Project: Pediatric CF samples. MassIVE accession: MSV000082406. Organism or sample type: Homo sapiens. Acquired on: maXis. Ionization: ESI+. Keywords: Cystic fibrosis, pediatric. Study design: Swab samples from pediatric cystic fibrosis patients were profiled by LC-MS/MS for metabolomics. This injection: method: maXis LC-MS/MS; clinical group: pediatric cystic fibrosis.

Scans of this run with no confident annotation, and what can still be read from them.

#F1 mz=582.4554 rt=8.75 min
283.2617 100 C18H35O2+
284.2704 17
181.9917 10
235.0021 9
133.0907 9
337.1033 8
263.9958 7
289.1732 7
155.1434 7 C10H19O+
319.0636 6
485.3604 6
147.0454 6
291.0686 6
355.1782 6
373.2488 5
89.0575 5
323.0675 5
246.9989 5
Which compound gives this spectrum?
Tentative composition C30H64NO9+.

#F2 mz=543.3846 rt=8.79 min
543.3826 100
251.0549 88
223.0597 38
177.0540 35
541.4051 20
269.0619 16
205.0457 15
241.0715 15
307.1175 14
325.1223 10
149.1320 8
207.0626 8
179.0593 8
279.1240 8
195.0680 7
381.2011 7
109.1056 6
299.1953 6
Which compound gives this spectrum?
The ion is C28H56NaO8+. Another ion of the same compound would help confirm this.

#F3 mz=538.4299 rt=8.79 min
283.2633 100 C18H35O2+
284.2672 19
207.1345 11
207.0980 5
521.3726 5
536.3608 4
459.2401 4
165.1140 4
285.2693 4
116.1070 4
109.1006 3
184.8616 3
535.3425 3
226.1436 3
259.1008 3
85.0755 3
275.1655 3
289.1566 3
Annotation?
[M+NH4]+ of C28H56O8; a weak lead is CCCCCCCCCCCCCCCC(=O)OCCOCCOCCOCCOCCOCCO or something close to it. This scan alone may not settle the call.
Candidates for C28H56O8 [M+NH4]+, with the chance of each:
- CCCCCCCCCCCCCCCC(=O)OCCOCCOCCOCCOCCOCCO 0.67
- none of these 0.33

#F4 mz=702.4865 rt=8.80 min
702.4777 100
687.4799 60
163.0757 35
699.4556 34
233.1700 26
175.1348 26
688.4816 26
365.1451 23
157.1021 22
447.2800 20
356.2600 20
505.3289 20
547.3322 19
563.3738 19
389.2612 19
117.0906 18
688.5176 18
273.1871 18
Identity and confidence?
Unknown.

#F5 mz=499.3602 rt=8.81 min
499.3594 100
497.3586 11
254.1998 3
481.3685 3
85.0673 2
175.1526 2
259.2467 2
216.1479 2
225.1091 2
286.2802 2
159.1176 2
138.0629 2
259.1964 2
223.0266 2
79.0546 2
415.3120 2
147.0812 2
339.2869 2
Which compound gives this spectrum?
Tentative composition C26H52NaO7+. Another ion of the same compound would help confirm this.

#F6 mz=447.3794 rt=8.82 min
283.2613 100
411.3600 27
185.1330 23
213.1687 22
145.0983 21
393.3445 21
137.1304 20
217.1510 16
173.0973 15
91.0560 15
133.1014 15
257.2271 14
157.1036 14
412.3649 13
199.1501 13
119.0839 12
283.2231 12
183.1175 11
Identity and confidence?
The ion is C29H51O3+. This scan alone may not settle the call.

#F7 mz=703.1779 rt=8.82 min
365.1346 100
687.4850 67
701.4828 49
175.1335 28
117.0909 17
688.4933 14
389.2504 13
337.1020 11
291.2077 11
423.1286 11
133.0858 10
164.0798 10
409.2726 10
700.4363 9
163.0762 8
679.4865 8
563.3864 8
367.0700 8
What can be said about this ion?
By mass alone: 133.0858 C6H13O3+, 117.0909 C6H13O2+.

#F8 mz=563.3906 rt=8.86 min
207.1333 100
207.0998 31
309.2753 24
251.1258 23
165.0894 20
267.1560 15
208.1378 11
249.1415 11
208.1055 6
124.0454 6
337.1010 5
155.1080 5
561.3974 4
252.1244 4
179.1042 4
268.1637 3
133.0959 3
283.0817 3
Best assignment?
Tentative composition C31H56NaO7+. Another ion of the same compound would help confirm this. Much of the strong signal is not assigned to this ion.

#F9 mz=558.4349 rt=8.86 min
209.1532 100 C13H21O2+
227.1645 62 C13H23O3+
555.3450 29
109.1012 25 C8H13+
301.2115 23
151.1120 19 C10H15O+
210.1550 14
556.3429 13
127.1121 12 C8H15O+
228.1714 11
123.0809 11 C8H11O+
191.1427 11 C13H19O+
149.1319 9 C11H17+
119.0835 9
173.1308 8
137.0973 7
125.0982 7
169.1196 7
What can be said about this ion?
Tentative composition C31H60NO7+.

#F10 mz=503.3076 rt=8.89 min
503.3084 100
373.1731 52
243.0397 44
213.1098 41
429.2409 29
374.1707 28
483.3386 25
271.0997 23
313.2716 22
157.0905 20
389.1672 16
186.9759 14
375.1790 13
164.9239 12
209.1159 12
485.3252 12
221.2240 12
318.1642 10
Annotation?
No annotation.

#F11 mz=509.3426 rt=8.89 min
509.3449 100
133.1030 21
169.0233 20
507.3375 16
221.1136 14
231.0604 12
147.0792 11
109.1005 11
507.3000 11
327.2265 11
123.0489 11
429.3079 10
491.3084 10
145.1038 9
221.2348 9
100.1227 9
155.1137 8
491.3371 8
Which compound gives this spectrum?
Tentative composition C27H50NaO7+. Another ion of the same compound would help confirm this.

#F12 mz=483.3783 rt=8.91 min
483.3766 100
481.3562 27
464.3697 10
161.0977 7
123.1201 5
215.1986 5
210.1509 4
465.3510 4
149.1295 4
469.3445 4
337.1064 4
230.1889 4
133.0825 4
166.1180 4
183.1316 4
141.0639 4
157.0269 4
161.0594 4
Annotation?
Tentative composition C30H52NaO3+. This scan alone may not settle the call.

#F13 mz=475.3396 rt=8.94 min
309.2776 100 C20H37O2+
310.2831 38
109.1006 16 C8H13+
121.1010 14 C9H13+
95.0869 13
93.0695 11 C7H9+
119.0852 8 C9H11+
145.1011 8 C11H13+
107.0835 7
177.1633 6 C13H21+
269.2253 6 C20H29+
229.1234 6
135.1147 6
147.0827 6
358.2407 6
217.1187 5
411.3219 5
257.1505 5
Which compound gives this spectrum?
Tentative composition C29H47O5+.

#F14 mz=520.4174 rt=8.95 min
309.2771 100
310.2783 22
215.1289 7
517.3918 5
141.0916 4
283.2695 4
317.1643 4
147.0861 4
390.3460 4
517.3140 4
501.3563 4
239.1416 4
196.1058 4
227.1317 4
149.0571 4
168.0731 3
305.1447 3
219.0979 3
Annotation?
Tentative composition C28H58NO7+. This scan alone may not settle the call. Much of the strong signal is not assigned to this ion.

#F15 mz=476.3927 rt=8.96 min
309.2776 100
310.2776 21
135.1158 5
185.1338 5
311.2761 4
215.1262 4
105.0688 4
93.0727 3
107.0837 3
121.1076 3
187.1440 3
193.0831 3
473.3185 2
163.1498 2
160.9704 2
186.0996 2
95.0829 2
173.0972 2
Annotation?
C26H54NO6+; most likely C26H50O6 as [M+NH4]+. No structure assigned. Much of the strong signal is not assigned to this ion.

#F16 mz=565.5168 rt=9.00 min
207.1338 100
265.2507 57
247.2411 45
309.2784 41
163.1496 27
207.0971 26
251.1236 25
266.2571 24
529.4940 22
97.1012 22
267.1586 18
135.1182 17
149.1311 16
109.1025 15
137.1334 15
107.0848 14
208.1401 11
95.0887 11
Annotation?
The ion is C36H69O4+.

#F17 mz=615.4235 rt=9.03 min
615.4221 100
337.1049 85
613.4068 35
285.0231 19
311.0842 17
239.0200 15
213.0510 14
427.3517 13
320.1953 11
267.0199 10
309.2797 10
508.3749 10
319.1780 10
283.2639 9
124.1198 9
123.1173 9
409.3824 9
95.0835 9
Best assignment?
By mass alone: 123.1173 C9H15+.

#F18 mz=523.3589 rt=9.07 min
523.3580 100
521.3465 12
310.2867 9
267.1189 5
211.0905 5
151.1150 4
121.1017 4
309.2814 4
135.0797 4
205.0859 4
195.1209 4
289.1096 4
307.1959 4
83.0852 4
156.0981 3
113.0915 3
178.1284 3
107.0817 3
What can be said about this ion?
Tentative composition C28H52NaO7+. This scan alone may not settle the call.

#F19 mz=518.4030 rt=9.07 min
227.1287 100 C15H17NO+•
313.2734 64 C19H37O3+
483.3710 57
245.1388 38 C12H21O5+
189.1139 35 C12H15NO+•
125.0962 33 C8H13O+
309.2734 33
484.3715 29
515.3560 18
239.2334 12
314.2858 12
229.1501 11
190.1218 11 C12H16NO+
215.1382 11
97.0976 11
246.1346 11
172.1052 10
171.1006 10 C9H15O3+
What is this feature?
Tentative composition C28H56NO7+. This scan alone may not settle the call.

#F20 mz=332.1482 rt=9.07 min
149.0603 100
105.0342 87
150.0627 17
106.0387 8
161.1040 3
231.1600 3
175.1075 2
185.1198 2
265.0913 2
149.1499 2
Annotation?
The ion is C18H22NO5+. This scan alone may not settle the call.

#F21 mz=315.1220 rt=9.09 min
105.0332 100 C7H5O+
149.0589 55 C9H9O2+
150.0676 14 C9H10O2+•
151.0590 7 C5H11O5+
215.0907 7 C10H15O5+
106.0401 7
137.1314 6
241.1760 6
95.0587 5
249.0371 5
123.0879 5
254.1146 5
255.1185 5
227.0422 5
153.0549 5 C8H9O3+
105.0699 4 C8H9+
189.1139 4
Best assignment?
[M+H]+ of C18H18O5; best candidate, uncertain: Diethylene glycol dibenzoate, O=C(OCCOCCOC(=O)c1ccccc1)c1ccccc1.
Candidates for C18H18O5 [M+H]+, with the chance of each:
- Diethylene glycol dibenzoate, O=C(OCCOCCOC(=O)c1ccccc1)c1ccccc1 0.65
- none of these 0.35

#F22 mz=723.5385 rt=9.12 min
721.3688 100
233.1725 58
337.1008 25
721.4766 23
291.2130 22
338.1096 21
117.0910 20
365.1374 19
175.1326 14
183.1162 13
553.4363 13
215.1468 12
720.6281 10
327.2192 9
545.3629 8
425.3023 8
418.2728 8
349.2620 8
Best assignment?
Tentative composition C42H75O9+. Another ion of the same compound would help confirm this.

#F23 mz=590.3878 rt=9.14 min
257.0284 100 C10H9O8+
239.0182 17 C10H7O7+
211.0235 15 C9H7O6+
258.0323 10
183.0293 9 C8H7O5+
313.0929 8
165.0187 5 C8H5O4+
167.0347 3
259.0330 3
193.0127 2
275.0445 2
Best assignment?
Tentative composition C30H56NO10+.

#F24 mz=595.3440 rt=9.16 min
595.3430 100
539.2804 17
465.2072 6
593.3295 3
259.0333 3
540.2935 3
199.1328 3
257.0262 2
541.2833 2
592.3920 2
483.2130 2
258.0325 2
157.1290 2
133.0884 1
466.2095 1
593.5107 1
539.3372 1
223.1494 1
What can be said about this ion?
Mass differences fit C4H8 to 539.2804.

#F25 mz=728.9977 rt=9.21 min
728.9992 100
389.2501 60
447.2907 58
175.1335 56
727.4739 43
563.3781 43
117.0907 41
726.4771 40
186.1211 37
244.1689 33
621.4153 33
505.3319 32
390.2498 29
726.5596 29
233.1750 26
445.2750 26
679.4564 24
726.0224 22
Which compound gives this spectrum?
By mass alone: 117.0907 C6H13O2+.
